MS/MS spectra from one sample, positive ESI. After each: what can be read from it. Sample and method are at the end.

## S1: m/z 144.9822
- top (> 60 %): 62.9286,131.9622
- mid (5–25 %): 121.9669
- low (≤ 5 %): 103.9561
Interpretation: Reads as inorganic or metal-containing ion. RT = 22.3 min

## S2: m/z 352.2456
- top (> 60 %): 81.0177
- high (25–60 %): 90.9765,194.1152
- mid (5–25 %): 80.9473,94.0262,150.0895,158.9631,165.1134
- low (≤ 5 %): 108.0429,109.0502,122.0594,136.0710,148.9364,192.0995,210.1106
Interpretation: Likely formula C18H35NO4 ([M+Na]+, ion C18H35NNaO4+). RT = 22.3 min.
Annotated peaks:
210.1106 C9H17NNaO3+ (loss of C9H18O)
194.1152 C9H17NNaO2+ (loss of C9H18O2)
192.0995 C9H15NNaO2+ (loss of C9H20O2)
150.0895 C7H13NNaO+
109.0502 C3H9O4+
94.0262 C3H5NNaO+
81.0177 CH5O4+
Structure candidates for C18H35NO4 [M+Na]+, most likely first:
CCCCCCCCC1OOC(CCCCCCCC(N)=O)O1 (in silico) (0.18)
other (0.82)

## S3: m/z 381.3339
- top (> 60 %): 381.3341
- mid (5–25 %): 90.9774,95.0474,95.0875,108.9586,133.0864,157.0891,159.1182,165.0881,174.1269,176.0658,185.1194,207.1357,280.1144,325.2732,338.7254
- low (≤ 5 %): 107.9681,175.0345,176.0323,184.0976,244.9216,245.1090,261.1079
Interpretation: Neutral losses: C4H8 to 325.2732. By mass alone: 174.1269 C12H16N+, 133.0864 C6H13O3+. Possible markers: 133.0864 (polyethylene glycol unit). RT = 22.3 min

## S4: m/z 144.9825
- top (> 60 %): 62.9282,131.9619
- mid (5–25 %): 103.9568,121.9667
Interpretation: Reads as inorganic or metal-containing ion. RT = 22.3 min

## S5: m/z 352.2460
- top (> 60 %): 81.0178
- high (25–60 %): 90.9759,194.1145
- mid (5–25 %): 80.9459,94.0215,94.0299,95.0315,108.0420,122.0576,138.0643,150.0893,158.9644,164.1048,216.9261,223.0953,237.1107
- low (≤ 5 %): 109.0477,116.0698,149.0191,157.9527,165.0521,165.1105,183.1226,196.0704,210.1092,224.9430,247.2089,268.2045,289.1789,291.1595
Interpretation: Likely formula C18H35NO4 ([M+Na]+, ion C18H35NNaO4+). RT = 22.3 min.
Annotated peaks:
237.1107 C11H18NaO4+ (loss of C7H17N)
223.0953 C10H16NaO4+ (loss of C8H19N)
194.1145 C9H17NNaO2+ (loss of C9H18O2)
164.1048 C8H15NNaO+ (loss of C10H20O3)
150.0893 C7H13NNaO+
122.0576 C5H9NNaO+
108.0420 C4H7NNaO+
81.0178 CH5O4+
Structure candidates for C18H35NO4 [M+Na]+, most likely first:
CCCCCCCCC1OOC(CCCCCCCC(N)=O)O1 (in silico) (0.19)
other (0.81)

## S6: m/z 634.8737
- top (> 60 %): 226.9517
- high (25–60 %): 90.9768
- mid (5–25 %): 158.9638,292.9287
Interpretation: Reads as inorganic or metal-containing ion. RT = 22.3 min

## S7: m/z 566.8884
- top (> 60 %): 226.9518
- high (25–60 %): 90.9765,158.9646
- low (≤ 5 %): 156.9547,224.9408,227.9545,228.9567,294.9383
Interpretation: Reads as inorganic or metal-containing ion. RT = 22.3 min

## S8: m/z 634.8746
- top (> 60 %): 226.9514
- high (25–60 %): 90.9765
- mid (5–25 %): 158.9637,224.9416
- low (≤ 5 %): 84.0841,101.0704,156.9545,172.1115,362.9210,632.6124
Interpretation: Reads as inorganic or metal-containing ion. RT = 22.3 min

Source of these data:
Source: Pseudomonas aeruginosa
Instrument: timsTOF Pro
This injection: medium: LB medium; time: grown to OD600 about 2; strain: isolate ZG316717; material: bacterial cell pellet; method: reversed-phase C18 LC-MS, ESI positive, timsTOF Pro; extract: methanol
Study: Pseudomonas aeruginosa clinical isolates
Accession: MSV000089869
